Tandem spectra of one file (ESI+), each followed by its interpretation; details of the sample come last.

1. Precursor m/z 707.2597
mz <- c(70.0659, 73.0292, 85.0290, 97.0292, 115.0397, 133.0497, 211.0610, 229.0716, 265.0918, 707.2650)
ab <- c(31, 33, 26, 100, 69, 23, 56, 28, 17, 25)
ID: Small ions: 115.0397 C5H7O3+, 97.0292 C5H5O2+, 85.0290 C4H5O2+, 73.0292 C3H5O2+, 70.0659 C4H8N+. Possible markers: 70.0659 (proline immonium). No formula scored well. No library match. Retention time: 5.5 min.

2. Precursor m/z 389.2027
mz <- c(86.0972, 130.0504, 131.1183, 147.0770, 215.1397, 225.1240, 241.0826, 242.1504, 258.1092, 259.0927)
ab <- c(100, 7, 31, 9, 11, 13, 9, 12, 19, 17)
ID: Tentatively Leu-Gln-Glu, CC(C)CC(N)C(=O)NC(CCC(N)=O)C(=O)NC(CCC(=O)O)C(=O)O or a related isomer (C16H28N4O7, [M+H]+). Retention time: 5.5 min.
Possible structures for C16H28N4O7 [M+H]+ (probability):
Ile-Gln-Glu, CCC(C)C(N)C(=O)NC(CCC(N)=O)C(=O)NC(CCC(=O)O)C(=O)O, p=0.17
Leu-Gln-Glu, CC(C)CC(N)C(=O)NC(CCC(N)=O)C(=O)NC(CCC(=O)O)C(=O)O, p=0.11
something else, p=0.72
Peak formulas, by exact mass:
86.0972 C5H12N+
130.0504 C5H8NO3+
131.1183 C6H15N2O+
147.0770 C5H11N2O3+
215.1397 C10H19N2O3+ (C6H10N2O4 lost)
225.1240 C11H17N2O3+ (C5H12N2O4 lost)
241.0826 C10H13N2O5+ (C6H16N2O2 lost)
242.1504 C11H20N3O3+ (C5H9NO4 lost)
258.1092 C10H16N3O5+ (C6H13NO2 lost)
259.0927 C10H15N2O6+ (C6H14N2O lost)

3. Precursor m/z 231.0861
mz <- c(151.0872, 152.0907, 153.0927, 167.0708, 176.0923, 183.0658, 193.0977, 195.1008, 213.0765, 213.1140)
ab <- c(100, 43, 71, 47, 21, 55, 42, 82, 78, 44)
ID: Tentative composition C10H15O6+. This scan alone may not settle the call. Retention time: 5.5 min.

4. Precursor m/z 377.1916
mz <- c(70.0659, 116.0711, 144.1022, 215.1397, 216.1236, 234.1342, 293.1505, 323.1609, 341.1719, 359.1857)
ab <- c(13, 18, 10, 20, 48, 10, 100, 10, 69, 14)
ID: Ion C16H29N2O8+, likely [M+H]+ of C16H28N2O8; structure open. Retention time: 5.5 min.
Possible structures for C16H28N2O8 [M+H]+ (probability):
CC(C)C(NCC(=O)C(O)C(O)C(O)CO)C(=O)N1CCCC1C(=O)O (in silico), p=0.09
CC(C)C(NCC1(O)OC(CO)C(O)C1O)C(=O)N1CCCC1C(=O)O (in silico), p=0.05
something else, p=0.86
Peak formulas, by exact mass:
70.0659 C4H8N+
116.0711 C5H10NO2+
144.1022 C7H14NO2+
215.1397 C10H19N2O3+ (C6H10O5 lost)
216.1236 C10H18NO4+ (C6H11NO4 lost)
234.1342 C10H20NO5+ (C6H9NO3 lost)
293.1505 C15H21N2O4+ (CH8O4 lost)
323.1609 C16H23N2O5+ (3 H2O lost)
341.1719 C16H25N2O6+ (2 H2O lost)

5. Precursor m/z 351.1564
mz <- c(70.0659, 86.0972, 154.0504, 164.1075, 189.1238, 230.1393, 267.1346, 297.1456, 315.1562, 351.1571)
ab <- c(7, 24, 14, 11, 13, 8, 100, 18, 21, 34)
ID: Small ions: 164.1075 C10H14NO+, 154.0504 C7H8NO3+, 86.0972 C5H12N+, 70.0659 C4H8N+. Possible markers: 86.0972 (leucine or isoleucine immonium). No formula scored well. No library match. Retention time: 5.5 min.

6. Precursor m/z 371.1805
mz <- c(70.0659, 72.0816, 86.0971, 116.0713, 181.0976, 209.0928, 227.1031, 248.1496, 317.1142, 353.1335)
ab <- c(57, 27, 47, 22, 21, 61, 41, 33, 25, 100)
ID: Small ions: 116.0713 C5H10NO2+, 86.0971 C5H12N+, 72.0816 C4H10N+, 70.0659 C4H8N+. Possible markers: 86.0971 (leucine or isoleucine immonium), 70.0659 (proline immonium). No formula scored well. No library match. Retention time: 5.5 min.

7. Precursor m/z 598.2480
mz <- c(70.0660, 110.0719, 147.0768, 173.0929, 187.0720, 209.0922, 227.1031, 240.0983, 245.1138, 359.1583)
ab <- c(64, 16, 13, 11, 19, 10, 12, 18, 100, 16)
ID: Small ions: 173.0929 C7H13N2O3+, 147.0768 C5H11N2O3+, 110.0719 C5H8N3+. Possible markers: 110.0719 (histidine immonium). No formula scored well. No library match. Retention time: 5.5 min.

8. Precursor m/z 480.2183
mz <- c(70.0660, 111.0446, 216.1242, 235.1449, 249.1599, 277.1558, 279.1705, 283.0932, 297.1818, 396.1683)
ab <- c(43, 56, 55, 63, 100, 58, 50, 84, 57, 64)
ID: Tentative composition C19H34N3O11+. This ion alone may not settle the call. Retention time: 5.5 min.
Peak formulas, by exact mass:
70.0660 C4H8N+
111.0446 C6H7O2+
216.1242 C10H18NO4+
235.1449 C13H19N2O2+
249.1599 C14H21N2O2+
279.1705 C15H23N2O3+
297.1818 C15H25N2O4+ (C4H9NO7 lost)

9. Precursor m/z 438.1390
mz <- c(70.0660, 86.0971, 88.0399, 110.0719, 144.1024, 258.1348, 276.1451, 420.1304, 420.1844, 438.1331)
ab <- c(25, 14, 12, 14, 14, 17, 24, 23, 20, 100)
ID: Losses from the precursor: H2O to 420.1304. Small ions: 144.1024 C7H14NO2+, 110.0719 C5H8N3+, 88.0399 C3H6NO2+, 86.0971 C5H12N+. Possible markers: 110.0719 (histidine immonium), 86.0971 (leucine or isoleucine immonium). No formula scored well. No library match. Retention time: 5.5 min.

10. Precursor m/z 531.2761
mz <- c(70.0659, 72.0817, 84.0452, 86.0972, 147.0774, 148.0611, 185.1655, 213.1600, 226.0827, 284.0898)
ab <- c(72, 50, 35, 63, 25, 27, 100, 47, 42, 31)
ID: Tentative composition C22H39N6O9+. This spectrum alone may not be enough to confirm it. Retention time: 5.5 min.
Peak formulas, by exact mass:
70.0659 C4H8N+
72.0817 C4H10N+
84.0452 C4H6NO+
86.0972 C5H12N+
147.0774 C5H11N2O3+
148.0611 C5H10NO4+
185.1655 C10H21N2O+
213.1600 C11H21N2O2+
226.0827 C9H12N3O4+

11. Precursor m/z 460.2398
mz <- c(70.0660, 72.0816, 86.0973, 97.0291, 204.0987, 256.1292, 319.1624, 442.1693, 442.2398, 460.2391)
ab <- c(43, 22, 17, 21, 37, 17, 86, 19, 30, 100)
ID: Small ions: 97.0291 C5H5O2+, 86.0973 C5H12N+, 72.0816 C4H10N+. Possible markers: 86.0973 (leucine or isoleucine immonium). No formula scored well. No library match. Retention time: 5.5 min.

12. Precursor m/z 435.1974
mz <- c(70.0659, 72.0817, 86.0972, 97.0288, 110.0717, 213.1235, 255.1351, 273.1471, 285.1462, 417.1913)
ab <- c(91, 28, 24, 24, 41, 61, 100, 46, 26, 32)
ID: Losses from the precursor: C6H10O5 to 273.1471, C6H12O6 to 255.1351. Small ions: 110.0717 C5H8N3+, 97.0288 C5H5O2+, 86.0972 C5H12N+, 70.0659 C4H8N+. Possible markers: 110.0717 (histidine immonium), 86.0972 (leucine or isoleucine immonium), 70.0659 (proline immonium). Ranked ion formulas (unconfirmed): C19H27N6O6+ (score 0.10, explains 90%). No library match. Retention time: 5.5 min.

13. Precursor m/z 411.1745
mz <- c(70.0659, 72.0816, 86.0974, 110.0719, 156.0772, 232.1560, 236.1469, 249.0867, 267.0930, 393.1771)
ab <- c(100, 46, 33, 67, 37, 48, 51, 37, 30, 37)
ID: Small ions: 156.0772 C6H10N3O2+, 110.0719 C5H8N3+, 72.0816 C4H10N+, 70.0659 C4H8N+. Possible markers: 110.0719 (histidine immonium), 70.0659 (proline immonium). No formula scored well. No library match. Retention time: 5.5 min.

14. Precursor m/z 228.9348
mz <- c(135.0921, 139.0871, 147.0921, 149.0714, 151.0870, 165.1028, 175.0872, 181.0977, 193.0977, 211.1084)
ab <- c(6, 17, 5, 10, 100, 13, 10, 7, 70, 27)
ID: No formula scored well. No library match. Retention time: 5.5 min.

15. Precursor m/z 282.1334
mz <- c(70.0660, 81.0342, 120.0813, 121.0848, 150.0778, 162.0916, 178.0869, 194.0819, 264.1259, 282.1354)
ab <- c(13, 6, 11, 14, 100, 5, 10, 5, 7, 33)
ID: Composition C14H20NO5+; not identified further. This scan alone may not settle the call. Some main peaks are unassigned, so the spectrum may be mixed. Retention time: 5.5 min.

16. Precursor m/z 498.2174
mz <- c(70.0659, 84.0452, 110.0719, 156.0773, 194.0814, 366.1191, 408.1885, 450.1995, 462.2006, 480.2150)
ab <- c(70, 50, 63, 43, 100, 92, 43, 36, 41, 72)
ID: Small ions: 156.0773 C6H10N3O2+, 110.0719 C5H8N3+, 84.0452 C4H6NO+, 70.0659 C4H8N+. Possible markers: 110.0719 (histidine immonium), 84.0452 (glutamate or glutamine fragment), 70.0659 (proline immonium). No formula scored well. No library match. Retention time: 5.5 min.

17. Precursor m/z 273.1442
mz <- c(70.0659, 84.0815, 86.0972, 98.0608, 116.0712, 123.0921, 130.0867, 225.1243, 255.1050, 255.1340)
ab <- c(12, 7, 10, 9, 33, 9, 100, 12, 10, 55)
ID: Ion C12H21N2O5+, likely [M+H]+ of C12H20N2O5; structure open. Class: Carboxylic acids and derivatives. Retention time: 5.5 min.
Peak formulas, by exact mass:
70.0659 C4H8N+
84.0815 C5H10N+ (C7H11NO5 lost)
86.0972 C5H12N+ (C7H9NO5 lost)
98.0608 C5H8NO+ (C7H13NO4 lost)
116.0712 C5H10NO2+ (C7H11NO3 lost)
123.0921 C7H11N2+ (C5H10O5 lost)
130.0867 C6H12NO2+ (C6H9NO3 lost)
225.1243 C11H17N2O3+ (CH4O2 lost)

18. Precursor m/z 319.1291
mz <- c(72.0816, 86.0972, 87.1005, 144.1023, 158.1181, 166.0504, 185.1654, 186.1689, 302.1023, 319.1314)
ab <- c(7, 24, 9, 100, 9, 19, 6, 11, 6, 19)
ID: Tentative composition C16H19N2O5+. This scan alone may not settle the call. Retention time: 5.5 min.
Peak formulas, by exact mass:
72.0816 C4H10N+
86.0972 C5H12N+
144.1023 C7H14NO2+ (C9H5NO3 lost)
166.0504 C8H8NO3+ (C8H11NO2 lost)
319.1314 C16H19N2O5+ (precursor)

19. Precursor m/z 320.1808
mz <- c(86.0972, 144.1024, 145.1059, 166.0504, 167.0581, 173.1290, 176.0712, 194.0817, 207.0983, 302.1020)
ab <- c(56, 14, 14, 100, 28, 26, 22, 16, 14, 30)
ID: Small ions: 173.1290 C8H17N2O2+, 144.1024 C7H14NO2+, 86.0972 C5H12N+. Possible markers: 86.0972 (leucine or isoleucine immonium). No formula scored well. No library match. Retention time: 5.5 min.

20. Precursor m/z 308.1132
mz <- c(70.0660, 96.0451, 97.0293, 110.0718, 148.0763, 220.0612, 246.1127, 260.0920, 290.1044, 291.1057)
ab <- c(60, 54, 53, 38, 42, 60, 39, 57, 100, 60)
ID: Tentative composition C15H18NO6+. Retention time: 5.5 min.
Peak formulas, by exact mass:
70.0660 C4H8N+
96.0451 C5H6NO+
97.0293 C5H5O2+
148.0763 C9H10NO+ (C6H8O5 lost)
220.0612 C11H10NO4+ (C4H8O2 lost)
246.1127 C14H16NO3+ (CH2O3 lost)
260.0920 C14H14NO4+ (CH4O2 lost)
290.1044 C15H16NO5+ (H2O lost)

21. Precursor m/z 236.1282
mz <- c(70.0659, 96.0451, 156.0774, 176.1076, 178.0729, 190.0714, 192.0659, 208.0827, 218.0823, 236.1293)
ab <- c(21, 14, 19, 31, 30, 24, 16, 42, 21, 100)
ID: Tentative composition C13H18NO3+. Retention time: 5.5 min.
Peak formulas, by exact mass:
70.0659 C4H8N+ (C9H10O3 lost)
96.0451 C5H6NO+ (C8H12O2 lost)
176.1076 C11H14NO+ (C2H4O2 lost)
192.0659 C10H10NO3+ (C3H8 lost)
236.1293 C13H18NO3+ (precursor)

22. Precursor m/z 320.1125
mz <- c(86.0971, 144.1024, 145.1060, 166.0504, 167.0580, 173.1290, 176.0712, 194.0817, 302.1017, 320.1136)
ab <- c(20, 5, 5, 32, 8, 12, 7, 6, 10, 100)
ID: Ion C16H18NO6+, likely [M+H]+ of C16H17NO6; structure open. Retention time: 5.5 min.
Peak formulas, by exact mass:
86.0971 C5H12N+
166.0504 C8H8NO3+ (C8H10O3 lost)
167.0580 C8H9NO3+•
176.0712 C10H10NO2+ (C6H8O4 lost)
194.0817 C10H12NO3+ (C6H6O3 lost)
320.1136 C16H18NO6+ (precursor)

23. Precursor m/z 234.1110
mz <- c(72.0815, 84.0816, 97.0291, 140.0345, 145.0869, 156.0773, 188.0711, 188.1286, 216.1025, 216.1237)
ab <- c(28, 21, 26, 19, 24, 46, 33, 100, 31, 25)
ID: Losses from the precursor: H2O to 216.1025, C2H6O to 188.0711. Small ions: 156.0773 C6H10N3O2+, 145.0869 C7H13O3+, 140.0345 C6H6NO3+, 97.0291 C5H5O2+, 84.0816 C5H10N+, 72.0815 C4H10N+. Possible markers: 84.0816 (lysine or pipecolate immonium). No formula scored well. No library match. Retention time: 5.5 min.

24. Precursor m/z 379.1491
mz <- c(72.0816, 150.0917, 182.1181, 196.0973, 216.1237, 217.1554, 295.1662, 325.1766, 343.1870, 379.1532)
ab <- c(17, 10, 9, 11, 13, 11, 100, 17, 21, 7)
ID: Small ions: 150.0917 C9H12NO+, 72.0816 C4H10N+. Ranked ion formulas (unconfirmed): C18H23N2O7+ (score 0.13, explains 76%). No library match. Retention time: 5.5 min.

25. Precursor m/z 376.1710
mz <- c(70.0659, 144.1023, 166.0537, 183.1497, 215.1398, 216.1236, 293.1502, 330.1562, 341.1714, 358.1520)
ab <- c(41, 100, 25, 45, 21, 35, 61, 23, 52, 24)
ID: Small ions: 144.1023 C7H14NO2+, 70.0659 C4H8N+. Possible markers: 70.0659 (proline immonium). No formula scored well. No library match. Retention time: 5.5 min.

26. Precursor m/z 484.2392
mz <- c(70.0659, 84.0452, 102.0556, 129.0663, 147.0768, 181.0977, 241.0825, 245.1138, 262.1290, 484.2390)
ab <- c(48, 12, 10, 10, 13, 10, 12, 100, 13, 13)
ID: Small ions: 147.0768 C5H11N2O3+, 129.0663 C5H9N2O2+, 102.0556 C4H8NO2+, 84.0452 C4H6NO+, 70.0659 C4H8N+. Possible markers: 70.0659 (proline immonium). No formula scored well. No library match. Retention time: 5.5 min.

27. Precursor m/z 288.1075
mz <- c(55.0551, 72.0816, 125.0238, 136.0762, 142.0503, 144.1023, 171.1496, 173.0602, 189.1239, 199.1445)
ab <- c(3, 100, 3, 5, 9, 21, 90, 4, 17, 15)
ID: Tentative composition C12H18NO7+. Some main peaks are unassigned, so the spectrum may be mixed. Retention time: 5.6 min.

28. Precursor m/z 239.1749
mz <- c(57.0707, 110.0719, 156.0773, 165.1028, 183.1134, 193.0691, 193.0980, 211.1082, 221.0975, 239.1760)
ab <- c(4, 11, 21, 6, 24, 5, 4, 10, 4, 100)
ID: Tentative composition C13H23N2O2+. This ion alone may not settle the call. Retention time: 5.6 min.

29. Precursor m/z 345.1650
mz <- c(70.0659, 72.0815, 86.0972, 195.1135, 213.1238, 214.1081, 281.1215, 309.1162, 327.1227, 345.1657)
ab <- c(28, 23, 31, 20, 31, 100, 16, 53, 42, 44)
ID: Losses from the precursor: C5H8O4 to 213.1238. Small ions: 86.0972 C5H12N+, 72.0815 C4H10N+, 70.0659 C4H8N+. Possible markers: 86.0972 (leucine or isoleucine immonium), 70.0659 (proline immonium). No formula scored well. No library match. Retention time: 5.6 min.

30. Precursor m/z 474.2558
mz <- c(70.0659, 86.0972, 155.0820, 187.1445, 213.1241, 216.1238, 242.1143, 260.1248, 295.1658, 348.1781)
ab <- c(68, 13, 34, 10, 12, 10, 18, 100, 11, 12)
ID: Tentative composition C20H36N5O8+. This spectrum alone may not be enough to confirm it. Retention time: 5.6 min.
Peak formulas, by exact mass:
70.0659 C4H8N+
86.0972 C5H12N+
155.0820 C7H11N2O2+
187.1445 C9H19N2O2+
213.1241 C10H17N2O3+
216.1238 C10H18NO4+
242.1143 C10H16N3O4+
260.1248 C10H18N3O5+
295.1658 C15H23N2O4+ (C5H13N3O4 lost)
348.1781 C14H26N3O7+ (C6H10N2O lost)

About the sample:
Source given for the study: cereal vinegar sediment (food)
Acquired on: Q Exactive HF-X
Preparation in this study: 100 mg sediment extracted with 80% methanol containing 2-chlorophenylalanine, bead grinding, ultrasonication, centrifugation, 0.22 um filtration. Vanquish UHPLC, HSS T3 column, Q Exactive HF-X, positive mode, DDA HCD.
Material: cereal vinegar sediment
Extract: 80% methanol
Method: positive mode, HSS T3, Q Exactive HF-X
Title: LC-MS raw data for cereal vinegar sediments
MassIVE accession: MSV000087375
